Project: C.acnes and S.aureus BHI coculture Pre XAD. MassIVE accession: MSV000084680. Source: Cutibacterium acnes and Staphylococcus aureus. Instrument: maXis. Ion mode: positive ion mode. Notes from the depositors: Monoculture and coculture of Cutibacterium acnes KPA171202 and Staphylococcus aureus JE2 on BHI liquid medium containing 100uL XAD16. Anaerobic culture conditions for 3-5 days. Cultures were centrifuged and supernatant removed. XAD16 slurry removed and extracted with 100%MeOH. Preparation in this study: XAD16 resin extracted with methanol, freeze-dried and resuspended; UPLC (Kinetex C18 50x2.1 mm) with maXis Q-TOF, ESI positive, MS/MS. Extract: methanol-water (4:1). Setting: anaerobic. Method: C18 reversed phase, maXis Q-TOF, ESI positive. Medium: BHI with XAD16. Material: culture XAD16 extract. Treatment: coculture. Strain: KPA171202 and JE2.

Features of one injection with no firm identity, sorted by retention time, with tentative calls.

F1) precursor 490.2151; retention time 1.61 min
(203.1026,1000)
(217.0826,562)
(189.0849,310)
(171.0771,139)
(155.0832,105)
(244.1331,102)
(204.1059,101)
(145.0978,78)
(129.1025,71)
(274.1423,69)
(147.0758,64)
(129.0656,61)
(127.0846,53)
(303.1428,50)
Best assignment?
Tentative composition C19H32N5O10+.
Peak assignments: 129.0656 = C5H9N2O2+; 129.1025 = C6H13N2O+; 145.0978 = C6H13N2O2+; 147.0758 = C5H11N2O3+; 171.0771 = C7H11N2O3+; 203.1026 = C8H15N2O4+; 217.0826 = C8H13N2O5+; 244.1331 = C15H18NO2+

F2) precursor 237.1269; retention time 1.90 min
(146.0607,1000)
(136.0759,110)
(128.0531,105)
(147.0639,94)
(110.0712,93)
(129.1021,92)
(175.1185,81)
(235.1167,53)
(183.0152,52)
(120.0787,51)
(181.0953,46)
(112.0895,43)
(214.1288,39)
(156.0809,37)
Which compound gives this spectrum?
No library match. No formula scored well. Small ions: 129.1021 C6H13N2O+.

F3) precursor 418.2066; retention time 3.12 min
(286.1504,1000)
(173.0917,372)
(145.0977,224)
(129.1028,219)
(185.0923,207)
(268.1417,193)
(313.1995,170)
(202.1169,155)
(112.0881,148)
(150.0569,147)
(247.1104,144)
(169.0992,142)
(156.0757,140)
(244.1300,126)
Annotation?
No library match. No formula scored well. Small ions: 173.0917 C7H13N2O3+, 129.1028 C6H13N2O+.

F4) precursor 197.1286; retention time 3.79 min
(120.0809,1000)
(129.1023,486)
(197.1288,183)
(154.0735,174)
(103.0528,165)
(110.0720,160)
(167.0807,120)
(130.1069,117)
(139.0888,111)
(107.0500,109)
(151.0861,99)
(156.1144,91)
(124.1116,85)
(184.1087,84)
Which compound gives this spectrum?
Tentative composition C10H17N2O2+.
Peak assignments: 107.0500 = C7H7O+ (C3H10N2O lost); 120.0809 = C8H10N+ (C2H7NO2 lost); 124.1116 = C8H14N+ (C2H3NO2 lost); 129.1023 = C6H13N2O+ (C4H4O lost); 151.0861 = C8H11N2O+ (C2H6O lost); 154.0735 = C7H10N2O2+•; 167.0807 = C8H11N2O2+ (C2H6 lost); 197.1288 = precursor

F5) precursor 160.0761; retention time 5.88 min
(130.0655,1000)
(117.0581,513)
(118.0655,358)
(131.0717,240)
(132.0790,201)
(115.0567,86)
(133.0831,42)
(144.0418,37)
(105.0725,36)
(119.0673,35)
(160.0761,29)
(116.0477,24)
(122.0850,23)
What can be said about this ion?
[M+H]+ of C10H9NO; probably Indole-3-acetaldehyde, O=CCc1c[nH]c2ccccc12 or a near isomer.
Peak assignments: 117.0581 = C8H7N+•; 118.0655 = C8H8N+ (C2H2O lost); 130.0655 = C9H8N+ (CH2O lost); 160.0761 = precursor
Chance of each structure for C10H9NO [M+H]+: 0.37 Indole-3-acetaldehyde, O=CCc1c[nH]c2ccccc12; 0.63 none of these

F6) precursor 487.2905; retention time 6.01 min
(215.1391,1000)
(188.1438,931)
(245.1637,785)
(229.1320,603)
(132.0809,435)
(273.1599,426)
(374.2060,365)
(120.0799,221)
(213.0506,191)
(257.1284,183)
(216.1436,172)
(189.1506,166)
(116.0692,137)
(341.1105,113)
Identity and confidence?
C26H39N4O5+; most likely C26H38N4O5 as [M+H]+. No structure assigned.
Peak assignments: 120.0799 = C8H10N+; 132.0809 = C9H10N+; 188.1438 = C13H18N+; 189.1506 = C13H19N+•; 213.0506 = C8H9N2O5+; 215.1391 = C10H19N2O3+; 245.1637 = C15H21N2O+; 257.1284 = C15H17N2O2+; 273.1599 = C16H21N2O2+; 374.2060 = C20H28N3O4+ (C6H11NO lost)

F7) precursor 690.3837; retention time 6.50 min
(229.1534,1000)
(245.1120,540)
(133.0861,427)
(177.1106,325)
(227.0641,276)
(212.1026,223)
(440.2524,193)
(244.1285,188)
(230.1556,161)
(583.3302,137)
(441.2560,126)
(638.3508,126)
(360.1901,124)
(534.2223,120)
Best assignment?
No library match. No formula scored well. Small ions: 133.0861 C6H13O3+.

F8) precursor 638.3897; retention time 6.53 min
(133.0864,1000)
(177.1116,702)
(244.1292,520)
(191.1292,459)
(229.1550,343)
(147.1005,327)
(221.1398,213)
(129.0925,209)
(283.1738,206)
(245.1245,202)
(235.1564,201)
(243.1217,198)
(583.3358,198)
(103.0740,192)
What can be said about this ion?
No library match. No formula scored well. Small ions: 133.0864 C6H13O3+.

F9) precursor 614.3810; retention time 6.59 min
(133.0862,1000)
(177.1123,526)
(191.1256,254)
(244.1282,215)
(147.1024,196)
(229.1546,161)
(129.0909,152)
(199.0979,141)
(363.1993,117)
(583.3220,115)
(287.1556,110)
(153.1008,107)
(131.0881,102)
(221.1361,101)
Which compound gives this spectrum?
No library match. No formula scored well. Small ions: 133.0862 C6H13O3+, 129.0909 C7H13O2+.

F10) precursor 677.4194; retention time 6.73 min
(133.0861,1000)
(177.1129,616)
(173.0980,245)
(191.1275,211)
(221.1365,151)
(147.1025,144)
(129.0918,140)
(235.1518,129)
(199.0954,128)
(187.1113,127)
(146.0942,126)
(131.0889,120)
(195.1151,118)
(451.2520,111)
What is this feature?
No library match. No formula scored well. Small ions: 133.0861 C6H13O3+.

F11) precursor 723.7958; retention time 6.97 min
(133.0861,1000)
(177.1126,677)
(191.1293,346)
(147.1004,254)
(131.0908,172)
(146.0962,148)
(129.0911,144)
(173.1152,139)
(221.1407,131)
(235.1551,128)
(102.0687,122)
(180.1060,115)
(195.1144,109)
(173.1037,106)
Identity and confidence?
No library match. No formula scored well. Small ions: 146.0962 C10H12N+, 133.0861 C6H13O3+, 129.0911 C7H13O2+.

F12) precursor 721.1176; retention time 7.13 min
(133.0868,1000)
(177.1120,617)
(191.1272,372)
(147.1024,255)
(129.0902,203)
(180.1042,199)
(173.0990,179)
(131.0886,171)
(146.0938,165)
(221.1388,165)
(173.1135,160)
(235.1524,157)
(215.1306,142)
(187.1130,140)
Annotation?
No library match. No formula scored well.

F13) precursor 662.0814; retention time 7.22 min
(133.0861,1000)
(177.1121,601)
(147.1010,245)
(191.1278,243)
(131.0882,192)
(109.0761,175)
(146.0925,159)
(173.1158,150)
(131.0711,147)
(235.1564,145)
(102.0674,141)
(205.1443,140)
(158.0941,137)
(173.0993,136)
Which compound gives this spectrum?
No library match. No formula scored well. Small ions: 146.0925 C5H12N3O2+, 133.0861 C6H13O3+, 109.0761 C6H9N2+.

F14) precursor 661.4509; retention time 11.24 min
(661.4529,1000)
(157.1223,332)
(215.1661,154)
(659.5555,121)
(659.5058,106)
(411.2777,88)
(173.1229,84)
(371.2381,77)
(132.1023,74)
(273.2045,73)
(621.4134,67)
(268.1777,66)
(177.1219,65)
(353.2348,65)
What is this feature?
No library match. No formula scored well. Small ions: 157.1223 C9H17O2+, 132.1023 C6H14NO2+.

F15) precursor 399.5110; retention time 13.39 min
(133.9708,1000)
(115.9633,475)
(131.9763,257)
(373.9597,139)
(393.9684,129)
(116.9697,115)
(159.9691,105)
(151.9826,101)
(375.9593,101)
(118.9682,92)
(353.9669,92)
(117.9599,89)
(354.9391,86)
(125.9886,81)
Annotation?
Reads as inorganic or metal-containing ion.
